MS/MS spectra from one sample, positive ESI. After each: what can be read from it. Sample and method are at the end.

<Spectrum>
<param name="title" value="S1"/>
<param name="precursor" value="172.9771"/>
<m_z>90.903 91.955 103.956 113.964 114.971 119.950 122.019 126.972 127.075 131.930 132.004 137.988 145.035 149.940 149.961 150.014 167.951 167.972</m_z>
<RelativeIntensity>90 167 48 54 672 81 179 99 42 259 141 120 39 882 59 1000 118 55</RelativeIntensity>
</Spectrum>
Reads as inorganic or metal-containing ion. Retention 6.1 min.

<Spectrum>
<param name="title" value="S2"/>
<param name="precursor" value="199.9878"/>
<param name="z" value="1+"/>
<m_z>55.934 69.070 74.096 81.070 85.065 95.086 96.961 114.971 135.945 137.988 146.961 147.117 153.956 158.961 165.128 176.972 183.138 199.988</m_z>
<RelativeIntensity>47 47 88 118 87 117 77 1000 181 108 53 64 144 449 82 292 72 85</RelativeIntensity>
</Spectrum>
Reads as inorganic or metal-containing ion. Retention 6.0 min.

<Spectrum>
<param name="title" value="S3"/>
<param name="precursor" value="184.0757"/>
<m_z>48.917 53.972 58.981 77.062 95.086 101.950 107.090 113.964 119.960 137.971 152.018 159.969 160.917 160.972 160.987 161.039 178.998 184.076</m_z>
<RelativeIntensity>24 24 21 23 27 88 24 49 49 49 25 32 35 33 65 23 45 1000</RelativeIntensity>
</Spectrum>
Reads as inorganic or metal-containing ion. Retention 5.8 min.

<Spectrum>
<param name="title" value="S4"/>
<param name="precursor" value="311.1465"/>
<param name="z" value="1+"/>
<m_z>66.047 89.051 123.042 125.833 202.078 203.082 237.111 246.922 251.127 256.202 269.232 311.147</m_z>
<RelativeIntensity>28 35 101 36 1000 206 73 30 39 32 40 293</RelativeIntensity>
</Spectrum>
Ion formula probably C14H24NaO6+. The call may need more than this one scan. Some main peaks are unassigned, so the spectrum may be mixed. Retention 5.7 min.

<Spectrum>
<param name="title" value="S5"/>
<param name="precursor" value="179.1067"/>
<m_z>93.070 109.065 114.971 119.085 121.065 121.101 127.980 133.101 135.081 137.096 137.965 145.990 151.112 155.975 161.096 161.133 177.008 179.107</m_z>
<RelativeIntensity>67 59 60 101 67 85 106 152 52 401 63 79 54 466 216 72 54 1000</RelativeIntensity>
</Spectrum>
The ion is C11H15O2+. Retention 6.0 min.
Annotated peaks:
93.070 C7H9+ loss of C4H6O2
109.065 C7H9O+ loss of C4H6O
119.085 C9H11+ loss of C2H4O2
121.065 C8H9O+ loss of C3H6O
121.101 C9H13+ loss of C2H2O2
133.101 C10H13+ loss of CH2O2
135.081 C9H11O+ loss of C2H4O
137.096 C9H13O+ loss of C2H2O
151.112 C10H15O+ loss of CO
161.096 C11H13O+ loss of H2O
179.107 C11H15O2+ precursor

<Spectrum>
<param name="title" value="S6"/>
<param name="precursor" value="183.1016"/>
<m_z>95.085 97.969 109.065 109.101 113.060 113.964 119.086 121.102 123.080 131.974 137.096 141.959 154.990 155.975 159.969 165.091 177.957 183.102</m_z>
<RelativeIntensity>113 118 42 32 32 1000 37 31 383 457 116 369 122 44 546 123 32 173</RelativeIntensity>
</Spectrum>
The ion is C10H15O3+. This scan alone may not settle the call. Some main peaks are unassigned, so the spectrum may be mixed. Retention 5.7 min.

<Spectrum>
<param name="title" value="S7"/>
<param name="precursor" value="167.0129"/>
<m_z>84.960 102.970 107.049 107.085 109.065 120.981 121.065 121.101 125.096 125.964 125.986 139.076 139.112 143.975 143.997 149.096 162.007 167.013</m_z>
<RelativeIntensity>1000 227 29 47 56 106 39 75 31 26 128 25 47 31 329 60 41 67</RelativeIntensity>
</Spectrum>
Reads as inorganic or metal-containing ion. Retention 5.7 min.

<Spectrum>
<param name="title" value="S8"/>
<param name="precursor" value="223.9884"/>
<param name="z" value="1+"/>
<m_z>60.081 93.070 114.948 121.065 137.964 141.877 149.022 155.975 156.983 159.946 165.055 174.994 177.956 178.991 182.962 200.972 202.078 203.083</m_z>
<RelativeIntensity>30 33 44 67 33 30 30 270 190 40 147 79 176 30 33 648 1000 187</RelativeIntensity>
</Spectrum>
Reads as metal adduct ion. Retention 5.7 min.

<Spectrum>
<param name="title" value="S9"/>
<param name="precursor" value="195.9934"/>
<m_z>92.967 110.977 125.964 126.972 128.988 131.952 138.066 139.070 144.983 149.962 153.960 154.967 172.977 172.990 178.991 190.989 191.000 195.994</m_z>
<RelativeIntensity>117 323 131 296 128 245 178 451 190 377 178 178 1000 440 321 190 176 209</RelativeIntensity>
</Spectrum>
Reads as inorganic or metal-containing ion. This scan alone may not settle the call. Retention 6.2 min.

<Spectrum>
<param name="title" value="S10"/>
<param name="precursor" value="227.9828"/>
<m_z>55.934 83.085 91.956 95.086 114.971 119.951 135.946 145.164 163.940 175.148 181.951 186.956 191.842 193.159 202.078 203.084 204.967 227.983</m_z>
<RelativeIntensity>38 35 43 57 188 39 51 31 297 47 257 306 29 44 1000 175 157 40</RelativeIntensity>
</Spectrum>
Reads as inorganic or metal-containing ion. Retention 6.1 min.

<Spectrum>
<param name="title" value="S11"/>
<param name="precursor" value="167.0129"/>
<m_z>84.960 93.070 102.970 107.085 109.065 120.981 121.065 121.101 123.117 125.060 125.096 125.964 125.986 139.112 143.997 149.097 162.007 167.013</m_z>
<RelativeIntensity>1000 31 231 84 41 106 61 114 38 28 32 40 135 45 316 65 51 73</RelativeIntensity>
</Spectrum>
Reads as inorganic or metal-containing ion. Retention 6.2 min.

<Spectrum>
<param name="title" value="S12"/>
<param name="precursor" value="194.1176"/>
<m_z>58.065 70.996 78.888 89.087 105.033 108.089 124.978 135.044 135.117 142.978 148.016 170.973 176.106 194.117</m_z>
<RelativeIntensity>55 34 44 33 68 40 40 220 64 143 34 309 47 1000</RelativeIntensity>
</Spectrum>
C11H16NO2+; most likely C11H15NO2 as [M+H]+. No structure assigned. Retention 6.1 min.

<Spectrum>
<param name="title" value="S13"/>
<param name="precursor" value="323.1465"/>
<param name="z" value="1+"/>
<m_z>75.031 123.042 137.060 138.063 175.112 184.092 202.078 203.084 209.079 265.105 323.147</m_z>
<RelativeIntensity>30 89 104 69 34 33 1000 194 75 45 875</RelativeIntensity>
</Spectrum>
Ion formula probably C15H24NaO6+. The call may need more than this one scan. Retention 5.7 min.

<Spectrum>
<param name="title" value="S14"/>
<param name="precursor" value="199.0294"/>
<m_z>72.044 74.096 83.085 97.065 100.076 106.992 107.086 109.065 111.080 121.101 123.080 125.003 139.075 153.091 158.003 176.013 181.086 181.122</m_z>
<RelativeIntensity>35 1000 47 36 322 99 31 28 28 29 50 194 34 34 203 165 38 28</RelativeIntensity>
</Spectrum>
No formula scored well. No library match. Retention 5.8 min.

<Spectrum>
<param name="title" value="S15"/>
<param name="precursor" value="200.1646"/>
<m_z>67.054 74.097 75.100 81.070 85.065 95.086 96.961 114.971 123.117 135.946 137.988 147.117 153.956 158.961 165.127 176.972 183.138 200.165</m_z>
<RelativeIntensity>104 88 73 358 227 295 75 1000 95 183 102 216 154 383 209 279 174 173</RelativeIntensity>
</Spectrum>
Ion formula probably C11H22NO2+. The call may need more than this one scan. Retention 5.9 min.

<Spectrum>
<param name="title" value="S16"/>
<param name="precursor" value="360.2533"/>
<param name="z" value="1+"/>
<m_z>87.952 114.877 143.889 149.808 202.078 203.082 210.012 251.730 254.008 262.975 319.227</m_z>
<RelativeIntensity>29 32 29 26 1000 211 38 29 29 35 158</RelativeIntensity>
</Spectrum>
Ion formula probably C22H34NO3+. Some main peaks are unassigned, so the spectrum may be mixed. Retention 6.0 min.

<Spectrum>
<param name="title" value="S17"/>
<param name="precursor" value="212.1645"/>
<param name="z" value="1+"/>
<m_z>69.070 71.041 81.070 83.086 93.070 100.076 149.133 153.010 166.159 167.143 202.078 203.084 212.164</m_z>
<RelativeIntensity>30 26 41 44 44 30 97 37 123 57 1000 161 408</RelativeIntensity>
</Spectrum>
Ion formula probably C12H22NO2+. Some main peaks are unassigned, so the spectrum may be mixed. Retention 6.1 min.

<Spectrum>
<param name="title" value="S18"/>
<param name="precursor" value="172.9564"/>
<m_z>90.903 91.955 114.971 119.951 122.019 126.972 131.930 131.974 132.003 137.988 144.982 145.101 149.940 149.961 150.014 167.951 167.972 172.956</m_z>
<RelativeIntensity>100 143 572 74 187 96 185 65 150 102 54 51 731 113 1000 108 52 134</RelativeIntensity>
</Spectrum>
Reads as inorganic or metal-containing ion. Retention 6.1 min.

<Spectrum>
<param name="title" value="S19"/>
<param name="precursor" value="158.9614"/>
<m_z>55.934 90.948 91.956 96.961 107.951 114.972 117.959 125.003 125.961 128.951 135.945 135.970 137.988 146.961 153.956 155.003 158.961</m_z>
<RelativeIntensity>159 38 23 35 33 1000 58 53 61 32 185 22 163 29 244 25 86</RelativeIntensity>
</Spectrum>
Reads as inorganic or metal-containing ion. Retention 6.0 min.

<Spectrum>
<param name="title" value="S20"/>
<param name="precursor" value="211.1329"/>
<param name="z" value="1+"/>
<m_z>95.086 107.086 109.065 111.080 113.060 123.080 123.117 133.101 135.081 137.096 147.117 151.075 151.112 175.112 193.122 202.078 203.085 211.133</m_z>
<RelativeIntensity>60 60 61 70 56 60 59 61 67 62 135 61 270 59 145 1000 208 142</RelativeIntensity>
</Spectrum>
C12H19O3+; most likely C12H18O3 as [M+H]+. No structure assigned. Some main peaks are unassigned, so the spectrum may be mixed. Retention 5.8 min.

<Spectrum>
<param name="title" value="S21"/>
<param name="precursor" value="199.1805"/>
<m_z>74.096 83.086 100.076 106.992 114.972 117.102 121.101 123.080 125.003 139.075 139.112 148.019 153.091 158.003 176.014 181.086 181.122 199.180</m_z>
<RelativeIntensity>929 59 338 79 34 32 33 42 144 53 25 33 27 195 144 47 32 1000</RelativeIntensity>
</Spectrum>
[M+H]+ of C11H22N2O; a weak lead is 3-cyclohexyl-1,1-diethylurea, CCN(CC)C(=O)NC1CCCCC1 or something close to it. Likely class: Organic carbonic acids and derivatives. Retention 5.7 min.
Possible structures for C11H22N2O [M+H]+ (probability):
3-cyclohexyl-1,1-diethylurea, CCN(CC)C(=O)NC1CCCCC1: 0.47
not listed: 0.53
Annotated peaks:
74.096 C4H12N+
83.086 C6H11+
100.076 C5H10NO+ loss of C6H13N
199.180 C11H23N2O+ precursor

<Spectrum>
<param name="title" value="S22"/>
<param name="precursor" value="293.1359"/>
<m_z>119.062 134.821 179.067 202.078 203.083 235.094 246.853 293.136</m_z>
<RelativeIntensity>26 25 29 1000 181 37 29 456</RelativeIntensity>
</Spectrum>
The ion is C14H22NaO5+. Another ion of the same compound would help confirm this. Some main peaks are unassigned, so the spectrum may be mixed. Retention 6.1 min.

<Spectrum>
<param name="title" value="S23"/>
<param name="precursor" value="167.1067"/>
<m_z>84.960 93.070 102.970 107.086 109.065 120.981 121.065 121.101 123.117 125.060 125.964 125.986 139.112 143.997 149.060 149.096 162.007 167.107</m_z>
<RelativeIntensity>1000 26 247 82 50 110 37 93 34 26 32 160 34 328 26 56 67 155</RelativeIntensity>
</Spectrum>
Ion formula probably C10H15O2+. Some main peaks are unassigned, so the spectrum may be mixed. Retention 6.1 min.

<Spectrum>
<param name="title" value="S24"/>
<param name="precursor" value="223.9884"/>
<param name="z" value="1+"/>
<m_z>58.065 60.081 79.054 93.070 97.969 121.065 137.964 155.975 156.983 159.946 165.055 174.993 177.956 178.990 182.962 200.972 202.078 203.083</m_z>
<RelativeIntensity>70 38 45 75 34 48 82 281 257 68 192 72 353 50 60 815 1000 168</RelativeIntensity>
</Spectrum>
Reads as metal adduct ion. Retention 6.1 min.

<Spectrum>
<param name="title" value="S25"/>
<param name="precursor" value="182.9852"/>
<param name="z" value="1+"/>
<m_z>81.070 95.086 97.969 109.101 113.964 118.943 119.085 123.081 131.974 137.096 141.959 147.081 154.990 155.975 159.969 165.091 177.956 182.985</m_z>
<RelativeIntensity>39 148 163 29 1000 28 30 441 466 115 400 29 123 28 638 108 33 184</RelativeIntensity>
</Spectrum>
Likely iron adduct ion: FeC5H7N2O2+. Retention 6.0 min.

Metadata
Instrument: Orbitrap Exploris 480
Run type: blank
Method: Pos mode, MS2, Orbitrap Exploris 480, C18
Title: DOM Interlab Ring Trial LCMS - Lab 26
MassIVE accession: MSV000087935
